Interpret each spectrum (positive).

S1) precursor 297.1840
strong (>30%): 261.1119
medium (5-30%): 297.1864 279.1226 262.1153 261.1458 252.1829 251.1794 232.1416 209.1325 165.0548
Neutral losses: CH2O2 to 251.1794. Ion formula probably C20H25O2+. This ion alone may not settle the call. Some main peaks are unassigned, so the spectrum may be mixed. tR 214 s.

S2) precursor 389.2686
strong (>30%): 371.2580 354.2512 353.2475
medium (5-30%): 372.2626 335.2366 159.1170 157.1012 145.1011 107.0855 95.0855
Neutral losses: H2O to 371.2580, 2 H2O to 353.2475, 3 H2O to 335.2366. Likely CC(CCC(=O)O)C1CCC2C3C(O)C(O)C4CC(O)CCC4(C)C3CC(O)C12C or a close isomer (C24H40O6, [M+H-2H2O]+). Likely class: Steroids and steroid derivatives. tR 217 s.
Ranked candidates: 3beta,7alpha,12alpha-Trihydroxychol-5-en-24-oic Acid, CC(CCC(=O)O)C1CCC2C3C(O)C=C4CC(O)CCC4(C)C3CC(O)C12C as [M+H-H2O]+ (11%); CC(CCC(=O)O)C1CCC2C3C(O)C(O)C4CC(O)CCC4(C)C3CC(O)C12C as [M+H-2H2O]+ (5%); CC(CCC(=O)O)C1CCC2C3C(=O)C(O)C4CC(O)CCC4(C)C3CCC12C as [M+H-H2O]+ (4%); none of these (80%)

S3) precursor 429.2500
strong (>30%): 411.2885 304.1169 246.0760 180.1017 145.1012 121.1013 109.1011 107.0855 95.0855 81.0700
Small ions: 145.1012 C11H13+, 109.1011 C8H13+, 107.0855 C8H11+, 95.0855 C7H11+, 81.0700 C6H9+. Candidate ion formulas, none certain: C23H33N4O4+ (90% of fragment height). tR 218 s.

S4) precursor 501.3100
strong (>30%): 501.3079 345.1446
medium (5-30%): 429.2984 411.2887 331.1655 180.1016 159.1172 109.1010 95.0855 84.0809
Small ions: 159.1172 C12H15+, 109.1010 C8H13+, 95.0855 C7H11+, 84.0809 C5H10N+. tR 219 s.

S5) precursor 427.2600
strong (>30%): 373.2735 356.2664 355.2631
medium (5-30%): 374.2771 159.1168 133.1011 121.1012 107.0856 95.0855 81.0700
Small ions: 159.1168 C12H15+, 133.1011 C10H13+, 107.0856 C8H11+, 95.0855 C7H11+, 81.0700 C6H9+. tR 221 s.

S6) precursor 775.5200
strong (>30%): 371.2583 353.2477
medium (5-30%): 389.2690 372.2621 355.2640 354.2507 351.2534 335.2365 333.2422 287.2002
No annotation. tR 222 s.

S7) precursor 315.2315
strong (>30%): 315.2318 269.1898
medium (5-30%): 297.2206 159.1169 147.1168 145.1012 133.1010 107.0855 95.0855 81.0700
Neutral losses: H2O to 297.2206, C2H6O to 269.1898. Tentatively Alfaxalone, CC(=O)C1CCC2C3CCC4CC(O)CCC4(C)C3C(=O)CC12C (C21H32O3, [M+H-H2O]+). tR 223 s.
Ranked candidates: Alfaxalone, CC(=O)C1CCC2C3CCC4CC(O)CCC4(C)C3C(=O)CC12C as [M+H-H2O]+ (51%); 16-Dehydropregnenolone, CC(=O)C1=CCC2C3CC=C4CC(O)CCC4(C)C3CCC12C as [M+H]+ (10%); CC(=O)C1=CC(O)C2C3CCC4CC(O)CCC4(C)C3CCC12C as [M+H-H2O]+ (9%); CC(=O)C12OC1CC1C3CCC4CC(O)CCC4(C)C3CCC12C as [M+H-H2O]+ (7%); none of these (23%)

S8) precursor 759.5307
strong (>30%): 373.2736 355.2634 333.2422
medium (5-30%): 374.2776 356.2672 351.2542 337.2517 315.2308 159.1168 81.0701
Small ions: 159.1168 C12H15+, 81.0701 C6H9+. tR 224 s.

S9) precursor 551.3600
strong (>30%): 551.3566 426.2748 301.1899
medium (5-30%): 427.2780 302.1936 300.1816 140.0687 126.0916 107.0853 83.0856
Small ions: 107.0853 C8H11+, 83.0856 C6H11+. tR 225 s.

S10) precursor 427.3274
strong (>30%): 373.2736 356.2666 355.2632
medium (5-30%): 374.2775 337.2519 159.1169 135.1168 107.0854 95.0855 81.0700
Tentatively Muricholic acid, CC(CCC(=O)O)C1CCC2C3C(O)C(O)C4CC(O)CCC4(C)C3CCC12C (C24H40O5, [M+NH4]+). The selected precursor is its M+1 isotope peak. tR 227 s.

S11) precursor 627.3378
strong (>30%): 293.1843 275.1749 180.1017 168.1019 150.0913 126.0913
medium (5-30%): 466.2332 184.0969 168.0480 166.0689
No annotation. tR 232 s.

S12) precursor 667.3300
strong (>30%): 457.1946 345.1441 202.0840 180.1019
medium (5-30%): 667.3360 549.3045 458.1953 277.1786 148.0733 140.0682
Not annotated. tR 237 s.

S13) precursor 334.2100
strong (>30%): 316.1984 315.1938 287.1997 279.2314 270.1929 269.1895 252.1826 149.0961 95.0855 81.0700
Neutral losses: H2O to 316.1984, CH2O2 + H2O to 270.1929. C20H29O4+; most likely C20H28O4 as [M+H]+. No structure assigned. The selected precursor is its M+1 isotope peak. tR 240 s.

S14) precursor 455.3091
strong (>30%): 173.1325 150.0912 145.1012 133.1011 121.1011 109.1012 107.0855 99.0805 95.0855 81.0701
Small ions: 173.1325 C13H17+, 133.1011 C10H13+, 109.1012 C8H13+, 95.0855 C7H11+, 81.0701 C6H9+. Candidate ion formulas, none certain: C24H43N2O6+ (91% of fragment height). tR 242 s.

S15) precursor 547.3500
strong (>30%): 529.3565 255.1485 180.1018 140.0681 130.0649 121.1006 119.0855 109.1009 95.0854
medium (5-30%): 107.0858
Small ions: 130.0649 C9H8N+, 119.0855 C9H11+, 109.1009 C8H13+, 107.0858 C8H11+, 95.0854 C7H11+. Often a marker: 130.0649 (indole methylene); isomers are possible. tR 249 s.

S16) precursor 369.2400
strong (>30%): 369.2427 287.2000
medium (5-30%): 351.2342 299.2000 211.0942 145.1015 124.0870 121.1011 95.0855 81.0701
Ion formula probably C24H33O3+. Possibly formed in the source. tR 249 s.

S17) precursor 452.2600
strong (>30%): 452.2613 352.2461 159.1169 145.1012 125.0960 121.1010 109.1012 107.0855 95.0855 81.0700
Ion formula probably C22H39NNaO7+. This ion alone may not settle the call. tR 250 s.

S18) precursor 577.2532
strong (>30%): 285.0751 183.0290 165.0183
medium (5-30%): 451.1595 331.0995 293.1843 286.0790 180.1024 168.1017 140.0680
No annotation. tR 255 s.

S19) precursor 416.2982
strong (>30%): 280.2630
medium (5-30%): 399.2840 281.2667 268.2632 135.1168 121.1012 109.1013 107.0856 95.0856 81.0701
Small ions: 135.1168 C10H15+, 109.1013 C8H13+, 107.0856 C8H11+, 95.0856 C7H11+, 81.0701 C6H9+. Candidate ion formulas, none certain: C22H42NO6+ (89% of fragment height); C26H42NOS+ (89% of fragment height). tR 255 s.

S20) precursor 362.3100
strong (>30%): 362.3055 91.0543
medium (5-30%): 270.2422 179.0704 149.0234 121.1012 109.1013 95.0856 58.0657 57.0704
Small ions: 109.1013 C8H13+, 95.0856 C7H11+, 91.0543 C7H7+, 58.0657 C3H8N+, 57.0704 C4H9+. Often a marker: 91.0543 (benzyl or tropylium); isomers are possible. tR 262 s.

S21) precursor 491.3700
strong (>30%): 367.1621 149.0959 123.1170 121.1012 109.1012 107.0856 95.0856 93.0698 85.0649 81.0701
C30H51O5+; most likely C30H50O5 as [M+H]+. No structure assigned. tR 263 s.

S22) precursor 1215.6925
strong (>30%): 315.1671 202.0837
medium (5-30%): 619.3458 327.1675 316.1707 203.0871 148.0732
Ion formula probably C66H96N8NaO12+. tR 271 s.
Ranked candidates for C33H48N4O6 [2M+Na]+: Stercobilinogen, CCC1C(=O)NC(Cc2[nH]c(Cc3[nH]c(CC4NC(=O)C(C)C4CC)c(C)c3CCC(=O)O)c(CCC(=O)O)c2C)C1C (30%); none of these (70%)

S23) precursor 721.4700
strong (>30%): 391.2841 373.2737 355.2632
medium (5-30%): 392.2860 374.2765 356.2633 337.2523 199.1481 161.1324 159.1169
Small ions: 161.1324 C12H17+, 159.1169 C12H15+. tR 273 s.

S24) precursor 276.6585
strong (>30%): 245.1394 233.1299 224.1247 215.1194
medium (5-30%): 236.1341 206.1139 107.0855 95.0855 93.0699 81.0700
No annotation. tR 284 s.

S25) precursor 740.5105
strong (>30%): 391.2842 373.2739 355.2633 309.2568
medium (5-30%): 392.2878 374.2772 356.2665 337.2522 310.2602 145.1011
Small ions: 145.1011 C11H13+. tR 284 s.

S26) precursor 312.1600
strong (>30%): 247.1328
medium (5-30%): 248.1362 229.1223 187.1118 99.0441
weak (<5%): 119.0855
Candidate ion formulas, none certain: C19H22NO3+ (81% of fragment height). The first would be C19H21NO3 as [M+H]+. tR 293 s.

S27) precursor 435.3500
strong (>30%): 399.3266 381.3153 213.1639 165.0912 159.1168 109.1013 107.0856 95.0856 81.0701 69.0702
Ion formula probably C27H47O4+. This ion alone may not settle the call. tR 295 s.

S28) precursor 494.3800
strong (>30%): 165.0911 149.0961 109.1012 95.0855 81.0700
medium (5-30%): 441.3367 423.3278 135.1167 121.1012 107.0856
Small ions: 135.1167 C10H15+, 109.1012 C8H13+, 107.0856 C8H11+, 95.0855 C7H11+, 81.0700 C6H9+. Candidate ion formulas, none certain: C29H52NO5+ (96% of fragment height). tR 295 s.

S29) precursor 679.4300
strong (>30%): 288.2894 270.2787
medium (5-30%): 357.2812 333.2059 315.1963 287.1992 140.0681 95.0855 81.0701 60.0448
Small ions: 95.0855 C7H11+, 81.0701 C6H9+, 60.0448 C2H6NO+. tR 296 s.

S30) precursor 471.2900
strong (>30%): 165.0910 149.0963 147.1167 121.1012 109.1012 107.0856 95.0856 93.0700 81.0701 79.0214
Small ions: 109.1012 C8H13+, 107.0856 C8H11+, 95.0856 C7H11+, 93.0700 C7H9+, 81.0701 C6H9+. tR 296 s.

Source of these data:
Species: Rattus norvegicus
MS platform: Q Exactive
Preparation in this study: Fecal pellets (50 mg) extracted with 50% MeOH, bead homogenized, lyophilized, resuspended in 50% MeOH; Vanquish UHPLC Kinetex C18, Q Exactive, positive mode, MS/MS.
Material: feces
Study: ONR RatStudy
